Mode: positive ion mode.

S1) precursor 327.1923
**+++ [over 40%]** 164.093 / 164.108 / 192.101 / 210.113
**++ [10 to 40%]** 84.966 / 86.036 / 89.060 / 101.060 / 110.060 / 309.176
Small ions: 164.108 C10H14NO+, 164.093 C7H10N5+, 110.060 C6H8NO+, 101.060 C5H9O2+, 89.060 C4H9O2+. Retention 2.3 min.

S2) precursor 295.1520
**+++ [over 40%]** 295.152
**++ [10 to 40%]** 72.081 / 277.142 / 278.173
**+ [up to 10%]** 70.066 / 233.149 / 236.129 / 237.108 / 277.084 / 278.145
Neutral losses: H2O to 277.142. Small ions: 72.081 C4H10N+, 70.066 C4H8N+. Retention 2.8 min.

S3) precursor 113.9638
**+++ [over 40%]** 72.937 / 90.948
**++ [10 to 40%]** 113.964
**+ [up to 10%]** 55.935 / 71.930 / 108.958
Probably not a sample metabolite as such: iron adduct ion, FeC2H4NO+. Confidence 0.97. Retention 2.6 min.

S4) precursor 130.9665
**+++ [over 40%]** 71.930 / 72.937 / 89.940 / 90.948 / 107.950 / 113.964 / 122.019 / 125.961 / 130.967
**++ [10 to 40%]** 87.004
Probably not a sample metabolite as such: iron adduct ion, FeC2H5NO2+. Confidence 0.97. Retention 2.8 min.

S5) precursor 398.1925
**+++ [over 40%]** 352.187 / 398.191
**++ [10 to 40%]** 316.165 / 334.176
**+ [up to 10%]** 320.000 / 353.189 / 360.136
Neutral losses: CH2O2 to 352.187, CH2O2 + H2O to 334.176. Candidate ion formulas, none certain: C18H28N3O7+ (score 0.86, explains 68%). The first would be C18H27N3O7 as [M+H]+. If C18H28N3O7+: main product ions: 352.187 C17H26N3O5+, 334.176 C17H24N3O4+, 316.165 C17H22N3O3+. Retention 2.2 min.

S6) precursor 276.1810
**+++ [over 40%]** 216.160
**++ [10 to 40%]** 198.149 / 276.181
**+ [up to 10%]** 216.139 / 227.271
Best ion formula, uncertain: C13H26NO5+. Confidence 0.89. Retention 2.2 min.
Fragment ions: 276.181: C13H26NO5+ precursor | 216.160: C11H22NO3+ loss of C2H4O2 | 198.149: C11H20NO2+ loss of C2H6O3

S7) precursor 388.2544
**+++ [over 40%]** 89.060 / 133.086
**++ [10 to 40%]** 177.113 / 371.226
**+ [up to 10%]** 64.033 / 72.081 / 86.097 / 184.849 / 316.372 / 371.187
Likely Octaethylene glycol, OCCOCCOCCOCCOCCOCCOCCOCCO (C16H34O9, [M+NH4]+). Likely class: Organooxygen compounds. Confidence 0.89. Retention 2.5 min.
Ranked candidates for C16H34O9 [M+NH4]+: Octaethylene glycol, OCCOCCOCCOCCOCCOCCOCCOCCO (0.89) | not listed (0.11)
Fragment ions: 177.113: C8H17O4+ from *CCOCCOCCOCCO | 133.086: C6H13O3+ from *CCOCCOCCO | 89.060: C4H9O2+ from *CCOCCO

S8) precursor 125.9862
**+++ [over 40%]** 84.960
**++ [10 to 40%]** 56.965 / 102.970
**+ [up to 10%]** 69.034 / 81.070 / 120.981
Probably not a sample metabolite as such: calcium adduct ion, CaC3H4NO2+. Confidence 0.65. Retention 2.4 min.

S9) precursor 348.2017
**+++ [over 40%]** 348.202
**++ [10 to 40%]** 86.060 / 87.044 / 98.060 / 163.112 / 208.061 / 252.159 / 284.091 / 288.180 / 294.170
Best ion formula, uncertain: C16H30NO7+. Confidence 0.79. Retention 2.5 min.
Fragment ions: 348.202: C16H30NO7+ precursor | 294.170: C16H24NO4+ loss of 3 H2O | 288.180: C14H26NO5+ loss of C2H4O2 | 252.159: C14H22NO3+ loss of C2H8O4 | 163.112: C11H15O+ | 98.060: C5H8NO+ | 87.044: C4H7O2+ | 86.060: C4H8NO+

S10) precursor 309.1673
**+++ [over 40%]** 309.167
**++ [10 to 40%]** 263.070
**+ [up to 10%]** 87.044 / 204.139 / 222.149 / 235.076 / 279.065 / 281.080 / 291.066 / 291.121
Ion formula C15H26NaO5+; adduct and structure open. This ion alone may not settle the call. Retention 2.6 min.

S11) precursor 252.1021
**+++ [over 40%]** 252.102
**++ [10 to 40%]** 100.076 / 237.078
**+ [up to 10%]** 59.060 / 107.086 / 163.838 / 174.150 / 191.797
Best ion formula, uncertain: C16H14NO2+. Retention 2.2 min.

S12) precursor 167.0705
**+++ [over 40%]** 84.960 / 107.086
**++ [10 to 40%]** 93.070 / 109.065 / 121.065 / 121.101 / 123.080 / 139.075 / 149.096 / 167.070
Likely formula C9H10O3 ([M+H]+, ion C9H11O3+). Confidence 0.71. Retention 2.1 min.
Fragment ions: 167.070: C9H11O3+ precursor | 139.075: C8H11O2+ loss of CO | 123.080: C8H11O+ loss of CO2 | 121.065: C8H9O+ loss of CH2O2 | 109.065: C7H9O+ loss of C2H2O2 | 93.070: C7H9+ loss of C2H2O3

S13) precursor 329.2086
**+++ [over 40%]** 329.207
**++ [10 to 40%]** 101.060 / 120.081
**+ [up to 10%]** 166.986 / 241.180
Best ion formula, uncertain: C16H29N2O5+. A better scan would help confirm this. Confidence 0.63. Retention 2.1 min.
Ranked candidates for C16H28N2O5 [M+H]+: CC(C)CC(NC(=O)OC(C)(C)C)C(=O)N1CCCC1C(=O)O (0.14) | not listed (0.86)
Fragment ions: 329.207: C16H29N2O5+ precursor | 241.180: C14H25O3+ loss of C2H4N2O2 | 120.081: C8H10N+ | 101.060: C5H9O2+

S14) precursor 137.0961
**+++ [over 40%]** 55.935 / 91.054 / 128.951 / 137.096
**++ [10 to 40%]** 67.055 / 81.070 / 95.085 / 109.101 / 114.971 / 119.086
Ion formula C9H13O+; adduct and structure open. Confidence 1.00. Retention 2.3 min.
Fragment ions: 137.096: C9H13O+ precursor | 119.086: C9H11+ loss of H2O | 109.101: C8H13+ loss of CO | 95.085: C7H11+ loss of C2H2O | 91.054: C7H7+ loss of C2H6O | 81.070: C6H9+ loss of C3H4O | 67.055: C5H7+ loss of C4H6O

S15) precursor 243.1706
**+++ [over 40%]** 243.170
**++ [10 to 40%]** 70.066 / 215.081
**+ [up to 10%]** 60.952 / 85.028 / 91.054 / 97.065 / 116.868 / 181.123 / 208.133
Best ion formula, uncertain: C12H23N2O3+. Confidence 0.71. Retention 2.4 min.
Fragment ions: 243.170: C12H23N2O3+ precursor | 208.133: C12H18NO2+ loss of H2O + NH3 | 181.123: C11H17O2+ loss of CH6N2O | 97.065: C6H9O+ | 91.054: C7H7+ | 85.028: C4H5O2+ | 70.066: C4H8N+

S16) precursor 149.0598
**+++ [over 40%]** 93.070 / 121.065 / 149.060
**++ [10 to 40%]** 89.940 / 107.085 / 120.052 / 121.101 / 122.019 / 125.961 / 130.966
Ion formula C9H9O2+; adduct and structure open. Possibly formed in the source. Retention 2.6 min.

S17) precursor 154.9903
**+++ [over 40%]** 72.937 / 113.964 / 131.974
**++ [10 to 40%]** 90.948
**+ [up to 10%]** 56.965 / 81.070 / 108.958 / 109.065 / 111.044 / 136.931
Reads as inorganic or metal-containing ion. Confidence 0.80. Retention 2.4 min.

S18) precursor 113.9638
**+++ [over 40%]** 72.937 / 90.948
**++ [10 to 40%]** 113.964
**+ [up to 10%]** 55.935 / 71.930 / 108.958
Reads as inorganic or metal-containing ion. Confidence 0.80. Retention 2.1 min.

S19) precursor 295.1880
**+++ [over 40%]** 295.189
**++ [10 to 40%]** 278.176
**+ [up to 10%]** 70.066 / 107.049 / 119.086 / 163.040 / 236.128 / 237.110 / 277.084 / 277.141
Small ions: 70.066 C4H8N+. Retention 2.8 min.

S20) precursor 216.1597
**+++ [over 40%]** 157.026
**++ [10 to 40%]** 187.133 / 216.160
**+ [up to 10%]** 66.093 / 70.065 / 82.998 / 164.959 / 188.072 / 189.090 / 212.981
Ion formula C11H22NO3+; adduct and structure open. A better scan would help confirm this. Some main peaks are unassigned, so the spectrum may be mixed. Retention 2.3 min.

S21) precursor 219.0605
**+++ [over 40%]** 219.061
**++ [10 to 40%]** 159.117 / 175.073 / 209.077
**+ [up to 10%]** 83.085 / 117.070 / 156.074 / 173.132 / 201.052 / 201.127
Small ions: 117.070 C9H9+. Retention 2.7 min.

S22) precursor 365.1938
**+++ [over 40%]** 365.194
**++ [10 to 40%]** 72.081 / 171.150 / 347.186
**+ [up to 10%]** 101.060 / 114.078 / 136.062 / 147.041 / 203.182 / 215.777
Best ion formula, uncertain: C18H30NaO6+. A better scan would help confirm this. Retention 2.8 min.

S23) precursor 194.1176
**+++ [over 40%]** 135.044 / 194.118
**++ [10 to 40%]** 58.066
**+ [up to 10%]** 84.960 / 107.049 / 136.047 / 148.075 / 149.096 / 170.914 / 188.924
[M]+ of C11H16NO2; best candidate, uncertain: (4-carboxyphenyl)methyl-trimethylazanium, C[N+](C)(C)Cc1ccc(C(=O)O)cc1. Confidence 0.55. Retention 2.2 min.
Ranked candidates for C11H16NO2 [M]+: (4-carboxyphenyl)methyl-trimethylazanium, C[N+](C)(C)Cc1ccc(C(=O)O)cc1 (0.55) | (3-carboxyphenyl)methyl-trimethylazanium, C[N+](C)(C)Cc1cccc(C(=O)O)c1 (0.06) | not listed (0.39)
Fragment ions: 194.118: C11H16NO2+ precursor | 149.096: C10H13O+ loss of CH3NO | 135.044: C8H7O2+ loss of C3H9N | 107.049: C7H7O+ loss of C4H9NO | 58.066: C3H8N+

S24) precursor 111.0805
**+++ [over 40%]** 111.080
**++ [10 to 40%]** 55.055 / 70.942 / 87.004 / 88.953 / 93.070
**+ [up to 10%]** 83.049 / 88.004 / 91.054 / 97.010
Ion formula C7H11O+; adduct and structure open. Retention 2.3 min.

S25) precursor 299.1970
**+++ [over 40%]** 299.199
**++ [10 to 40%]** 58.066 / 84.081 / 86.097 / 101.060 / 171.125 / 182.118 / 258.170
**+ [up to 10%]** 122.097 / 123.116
Best ion formula, uncertain: C15H27N2O4+. This ion alone may not settle the call. Confidence 0.74. Retention 2.5 min.
Fragment ions: 299.199: C15H27N2O4+ precursor | 258.170: C13H24NO4+ loss of C2H3N | 182.118: C10H16NO2+ | 123.116: C9H15+ | 122.097: C8H12N+ | 101.060: C5H9O2+ | 86.097: C5H12N+ | 84.081: C5H10N+ | 58.066: C3H8N+

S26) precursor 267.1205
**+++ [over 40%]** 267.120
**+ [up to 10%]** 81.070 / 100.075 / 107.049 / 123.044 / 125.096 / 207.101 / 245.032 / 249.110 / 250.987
Best ion formula, uncertain: C12H20NaO5+. The call may need more than this one scan. Confidence 0.61. Retention 2.7 min.
Fragment ions: 267.120: C12H20NaO5+ precursor | 249.110: C12H18NaO4+ loss of H2O | 207.101: C12H15O3+ loss of H5NaO2 | 125.096: C8H13O+ | 123.044: C7H7O2+ | 107.049: C7H7O+ | 81.070: C6H9+

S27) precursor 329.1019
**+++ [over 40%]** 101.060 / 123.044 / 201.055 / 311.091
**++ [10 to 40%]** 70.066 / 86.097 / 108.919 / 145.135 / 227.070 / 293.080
Neutral losses: H2O to 311.091, 2 H2O to 293.080. Small ions: 123.044 C7H7O2+, 101.060 C5H9O2+, 86.097 C5H12N+. Retention 2.1 min.

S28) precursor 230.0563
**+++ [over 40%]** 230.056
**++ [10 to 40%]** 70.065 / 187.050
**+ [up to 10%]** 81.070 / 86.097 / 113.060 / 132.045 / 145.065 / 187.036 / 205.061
Best ion formula, uncertain: C11H8N3O3+. A better scan would help confirm this. Retention 2.5 min.

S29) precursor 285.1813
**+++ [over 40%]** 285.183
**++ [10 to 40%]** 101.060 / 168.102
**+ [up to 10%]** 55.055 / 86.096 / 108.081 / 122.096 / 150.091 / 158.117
Candidate ion formulas, none certain: C14H25N2O4+ (score 0.86, explains 81%). The first would be C14H24N2O4 as [M+H]+. If C14H25N2O4+: fragment formulas: 168.102 C9H14NO2+, 158.117 C8H16NO2+, 150.091 C9H12NO+, 122.096 C8H12N+, 108.081 C7H10N+, 101.060 C5H9O2+, 86.096 C5H12N+, 55.055 C4H7+. Retention 2.3 min.

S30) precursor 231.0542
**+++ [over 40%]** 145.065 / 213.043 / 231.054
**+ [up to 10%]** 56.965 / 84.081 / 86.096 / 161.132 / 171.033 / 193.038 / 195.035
Probably not a sample metabolite as such: calcium adduct ion, CaC8H15O5+. Confidence 0.84. Retention 2.7 min.

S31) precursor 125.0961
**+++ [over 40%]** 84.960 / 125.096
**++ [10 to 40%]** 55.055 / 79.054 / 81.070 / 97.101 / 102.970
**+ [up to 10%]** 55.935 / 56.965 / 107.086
Likely formula C8H12O ([M+H]+, ion C8H13O+). Retention 2.5 min.

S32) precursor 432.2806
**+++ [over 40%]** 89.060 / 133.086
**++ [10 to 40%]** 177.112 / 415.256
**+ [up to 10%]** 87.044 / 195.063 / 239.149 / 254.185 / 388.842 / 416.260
Likely Nonaethylene glycol, OCCOCCOCCOCCOCCOCCOCCOCCOCCO (C18H38O10, [M+NH4]+). Likely class: Organooxygen compounds. Confidence 0.87. Retention 2.6 min.
Ranked candidates for C18H38O10 [M+NH4]+: Nonaethylene glycol, OCCOCCOCCOCCOCCOCCOCCOCCOCCO (0.87) | not listed (0.13)
Fragment ions: 415.256: C18H39O10+ loss of NH3 | 177.112: C8H17O4+ from *CCOCCOCCOCCO | 133.086: C6H13O3+ from *CCOCCOCCO | 89.060: C4H9O2+ from *CCOCCO | 87.044: C4H7O2+

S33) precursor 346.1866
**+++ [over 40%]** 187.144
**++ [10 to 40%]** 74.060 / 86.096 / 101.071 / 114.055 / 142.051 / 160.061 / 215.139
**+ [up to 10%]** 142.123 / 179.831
Small ions: 160.061 C6H10NO4+, 142.123 C8H16NO+, 114.055 C5H8NO2+, 101.071 C4H9N2O+, 86.096 C5H12N+, 74.060 C3H8NO+. Retention 2.6 min.

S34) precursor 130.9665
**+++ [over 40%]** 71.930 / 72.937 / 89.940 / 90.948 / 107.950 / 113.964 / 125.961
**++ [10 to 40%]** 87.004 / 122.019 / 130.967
Probably not a sample metabolite as such: iron adduct ion, FeC2H5NO2+. Confidence 0.97. Retention 2.2 min.

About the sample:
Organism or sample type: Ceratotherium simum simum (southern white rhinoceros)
Instrument: Q Exactive
Health: healthy
Latitude and longitude as deposited: 32.88 N, 117.23 W
Material: feces
Sex: female
Extract: methanol-water (1:1)
Method: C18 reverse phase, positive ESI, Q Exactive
Setting: zoo
Project: SD Zoo - Rhino fecal samples 2019
Keywords: Rhino, fecal
